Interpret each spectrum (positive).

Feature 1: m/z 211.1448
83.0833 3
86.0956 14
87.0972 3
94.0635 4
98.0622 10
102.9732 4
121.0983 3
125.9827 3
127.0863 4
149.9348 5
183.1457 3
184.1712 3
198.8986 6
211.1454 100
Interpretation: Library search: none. No formula scored well. By mass alone: 127.0863 C6H11N2O+, 86.0956 C5H12N+. Possible markers: 86.0956 (leucine or isoleucine immonium). tR 306 s.

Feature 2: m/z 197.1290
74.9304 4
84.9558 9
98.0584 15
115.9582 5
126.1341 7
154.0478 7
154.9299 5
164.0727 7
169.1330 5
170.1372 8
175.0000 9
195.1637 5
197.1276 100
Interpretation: Best ion formula, uncertain: C10H17N2O2+. A better scan would help confirm this. tR 313 s.

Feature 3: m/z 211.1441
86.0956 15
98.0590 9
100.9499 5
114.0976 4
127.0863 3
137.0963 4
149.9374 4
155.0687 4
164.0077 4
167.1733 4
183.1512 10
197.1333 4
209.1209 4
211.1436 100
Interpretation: The ion is C11H19N2O2+. tR 304 s.

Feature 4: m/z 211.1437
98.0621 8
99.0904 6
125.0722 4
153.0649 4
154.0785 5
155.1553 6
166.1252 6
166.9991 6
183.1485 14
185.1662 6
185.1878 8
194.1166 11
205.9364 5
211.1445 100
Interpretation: The ion is C11H19N2O2+. tR 308 s.

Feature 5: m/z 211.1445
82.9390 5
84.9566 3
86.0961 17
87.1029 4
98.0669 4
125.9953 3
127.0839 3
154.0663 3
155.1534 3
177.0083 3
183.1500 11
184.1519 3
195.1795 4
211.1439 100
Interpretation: Best ion formula, uncertain: C11H19N2O2+. tR 306 s.

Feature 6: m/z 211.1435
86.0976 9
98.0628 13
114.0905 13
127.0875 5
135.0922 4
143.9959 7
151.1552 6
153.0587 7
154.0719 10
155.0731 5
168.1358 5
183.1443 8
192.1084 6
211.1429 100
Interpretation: Tentatively Cyclo(proline-leucine), CC(C)CC1NC(=O)C2CCCN2C1=O or a related isomer (C11H18N2O2, [M+H]+). tR 303 s.

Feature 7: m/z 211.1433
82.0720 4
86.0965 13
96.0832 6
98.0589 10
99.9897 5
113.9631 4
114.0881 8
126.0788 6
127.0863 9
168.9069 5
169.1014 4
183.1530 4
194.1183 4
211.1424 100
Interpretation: Tentatively Cyclo(proline-leucine), CC(C)CC1NC(=O)C2CCCN2C1=O or a related isomer (C11H18N2O2, [M+H]+). tR 316 s.

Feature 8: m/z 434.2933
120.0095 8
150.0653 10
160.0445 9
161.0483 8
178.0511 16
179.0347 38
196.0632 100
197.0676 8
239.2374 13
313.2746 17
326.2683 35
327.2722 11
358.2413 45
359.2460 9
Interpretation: Tentatively CCCCCCCCCCCCCCCC(=O)NC(CSCC(O)CO)C(=O)O or a related isomer (C22H43NO5S, [M+H]+). tR 315 s.
Fragment ions: 358.2413 = C19H36NO3S+ (loss of C3H8O2) | 326.2683 = C19H36NO3+ (loss of C3H8O2S) | 239.2374 = C16H31O+ (loss of C6H13NO4S) | 196.0632 = C6H14NO4S+
Structure candidates for C22H43NO5S [M+H]+, most likely first: CCCCCCCCCCCCCCCC(=O)NC(CSCC(O)CO)C(=O)O: 60% | CCCCCCCCCCCCCCCC(=O)NC(CSC(CO)CO)C(=O)O: 4% | not listed: 36%

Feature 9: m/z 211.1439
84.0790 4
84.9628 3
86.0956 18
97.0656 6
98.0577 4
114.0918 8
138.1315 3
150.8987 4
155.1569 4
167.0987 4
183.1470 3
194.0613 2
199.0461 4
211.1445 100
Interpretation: Tentatively Cyclo(proline-leucine), CC(C)CC1NC(=O)C2CCCN2C1=O or a related isomer (C11H18N2O2, [M+H]+). tR 304 s.

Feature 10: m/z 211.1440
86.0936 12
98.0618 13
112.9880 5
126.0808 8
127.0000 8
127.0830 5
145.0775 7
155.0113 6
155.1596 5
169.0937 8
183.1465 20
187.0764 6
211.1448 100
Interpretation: The ion is C11H19N2O2+. tR 305 s.

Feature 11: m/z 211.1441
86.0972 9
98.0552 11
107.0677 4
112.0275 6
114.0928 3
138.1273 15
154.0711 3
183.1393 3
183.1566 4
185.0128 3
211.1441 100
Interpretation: Tentatively Cyclo(proline-leucine), CC(C)CC1NC(=O)C2CCCN2C1=O or a related isomer (C11H18N2O2, [M+H]+). tR 310 s.

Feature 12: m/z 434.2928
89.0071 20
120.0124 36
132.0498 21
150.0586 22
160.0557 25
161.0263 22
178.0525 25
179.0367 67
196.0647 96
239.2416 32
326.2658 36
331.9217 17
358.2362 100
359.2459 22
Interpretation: C22H44NO5S+; most likely C22H43NO5S as [M+H]+. No structure assigned. tR 315 s.

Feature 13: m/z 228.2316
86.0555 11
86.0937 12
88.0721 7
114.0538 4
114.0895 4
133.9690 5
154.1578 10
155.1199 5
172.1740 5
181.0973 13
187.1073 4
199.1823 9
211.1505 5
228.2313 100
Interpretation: The ion is C14H30NO+. A better scan would help confirm this. tR 317 s.

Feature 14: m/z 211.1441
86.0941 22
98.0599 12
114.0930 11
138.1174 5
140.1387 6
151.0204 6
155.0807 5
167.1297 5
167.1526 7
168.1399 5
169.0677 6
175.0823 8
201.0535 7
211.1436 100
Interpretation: Best ion formula, uncertain: C11H19N2O2+. tR 310 s.

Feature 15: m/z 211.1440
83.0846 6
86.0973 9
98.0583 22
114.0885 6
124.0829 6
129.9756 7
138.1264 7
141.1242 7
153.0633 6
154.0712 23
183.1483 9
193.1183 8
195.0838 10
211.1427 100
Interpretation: The ion is C11H19N2O2+. tR 303 s.

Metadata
Source given for the study: Homo sapiens
Mass spectrometer: maXis
Method: C18 reverse phase, positive ESI, maXis Impact HD
Strain: Parabacteroides sp. D13
Extract: SPE, 100% methanol elution
Material: culture supernatant
Medium: brain heart infusion broth
Setting: anaerobic
Study: HMP cultures full set
Repository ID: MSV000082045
